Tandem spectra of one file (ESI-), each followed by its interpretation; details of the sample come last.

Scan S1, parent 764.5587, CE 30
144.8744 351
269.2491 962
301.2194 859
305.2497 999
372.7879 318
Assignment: C44H79NO7P-; most likely C44H80NO7P as [M-H]-. No structure assigned. This scan alone may not settle the call. tR 928 s.
Annotated peaks: 269.2491 C17H33O2-

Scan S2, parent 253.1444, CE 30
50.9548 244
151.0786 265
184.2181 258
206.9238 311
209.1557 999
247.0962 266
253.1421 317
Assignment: Tentative composition C14H21O4-. This scan alone may not settle the call. The spectrum may be mixed. tR 928 s.

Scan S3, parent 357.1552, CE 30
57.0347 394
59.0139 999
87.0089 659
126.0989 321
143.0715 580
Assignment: Tentative composition C17H25O8-. This scan alone may not settle the call. The spectrum may be mixed. tR 928 s.
Annotated peaks: 57.0347 C3H5O- | 59.0139 C2H3O2- | 87.0089 C3H3O3- | 143.0715 C7H11O3-

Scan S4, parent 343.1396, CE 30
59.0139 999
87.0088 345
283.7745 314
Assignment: Tentative composition C16H23O8-. The spectrum may be mixed. tR 928 s.
Annotated peaks: 59.0139 C2H3O2- | 87.0088 C3H3O3-

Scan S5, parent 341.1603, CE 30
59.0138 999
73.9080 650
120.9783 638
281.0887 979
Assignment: Tentative composition C17H25O7-. The spectrum may be mixed. tR 928 s.
Annotated peaks: 59.0138 C2H3O2- | 120.9783 C2HO6-

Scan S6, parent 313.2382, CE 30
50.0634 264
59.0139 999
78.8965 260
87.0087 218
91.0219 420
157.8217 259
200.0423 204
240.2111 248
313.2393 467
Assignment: The ion is C18H33O4-. This scan alone may not settle the call. The spectrum may be mixed. tR 928 s.

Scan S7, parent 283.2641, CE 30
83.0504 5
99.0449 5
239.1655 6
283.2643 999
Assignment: The ion is C18H35O2-. Possibly formed in the source. tR 929 s.
Annotated peaks: 83.0504 C5H7O- | 99.0449 C5H7O2- | 283.2643 C18H35O2- (precursor)

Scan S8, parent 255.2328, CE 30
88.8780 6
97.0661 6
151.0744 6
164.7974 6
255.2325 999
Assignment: Tentative composition C16H31O2-. Possibly formed in the source. tR 929 s.

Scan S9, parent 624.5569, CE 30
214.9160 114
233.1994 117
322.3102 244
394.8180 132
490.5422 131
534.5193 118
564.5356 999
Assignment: Tentatively the lipid Cer 36:1;O2 (C36H71NO3, [M+CH3COO]-). tR 929 s.
Annotated peaks: 564.5356 C36H70NO3- (C2H4O2 lost)

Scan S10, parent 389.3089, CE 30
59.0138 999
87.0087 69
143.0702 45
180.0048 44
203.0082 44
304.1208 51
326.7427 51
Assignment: Ranked ion formulas (unconfirmed): C22H45O3S- (score 0.21, explains 54%). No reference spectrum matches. The spectrum may be mixed. tR 929 s.

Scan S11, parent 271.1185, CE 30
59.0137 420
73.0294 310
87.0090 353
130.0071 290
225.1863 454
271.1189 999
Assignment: The ion is C13H19O6-. This scan alone may not settle the call. tR 929 s.
Annotated peaks: 59.0137 C2H3O2- | 73.0294 C3H5O2- | 87.0090 C3H3O3- | 271.1189 C13H19O6- (precursor)

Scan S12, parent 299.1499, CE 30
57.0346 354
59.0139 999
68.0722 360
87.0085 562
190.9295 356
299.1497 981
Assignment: The ion is C15H23O6-. This scan alone may not settle the call. The spectrum may be mixed. tR 929 s.
Annotated peaks: 57.0346 C3H5O- | 59.0139 C2H3O2- | 87.0085 C3H3O3- | 299.1497 C15H23O6- (precursor)

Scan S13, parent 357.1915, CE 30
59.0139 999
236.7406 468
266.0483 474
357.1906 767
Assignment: Tentative composition C18H29O7-. The spectrum may be mixed. tR 929 s.
Annotated peaks: 59.0139 C2H3O2- | 357.1906 C18H29O7- (precursor)

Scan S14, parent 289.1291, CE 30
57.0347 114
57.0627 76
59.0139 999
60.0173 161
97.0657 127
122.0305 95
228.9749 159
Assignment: Tentative composition C13H21O7-. The spectrum may be mixed. tR 929 s.
Annotated peaks: 57.0347 C3H5O- | 59.0139 C2H3O2- | 97.0657 C6H9O-

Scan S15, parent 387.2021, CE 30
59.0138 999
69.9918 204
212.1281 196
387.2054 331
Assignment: Tentative composition C19H31O8-. tR 929 s.
Annotated peaks: 59.0138 C2H3O2- | 387.2054 C19H31O8- (precursor)

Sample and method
Sample origin: Caenorhabditis elegans
MS platform: Thermo Orbitrap ID-X Tribrid
Time: day 1 adult
Material: whole worms (day 1 adults)
Method: negative mode lipidomics, C18
Medium: NGM plates with OP50, 51 mM NaCl
Genotype: wild type
Sample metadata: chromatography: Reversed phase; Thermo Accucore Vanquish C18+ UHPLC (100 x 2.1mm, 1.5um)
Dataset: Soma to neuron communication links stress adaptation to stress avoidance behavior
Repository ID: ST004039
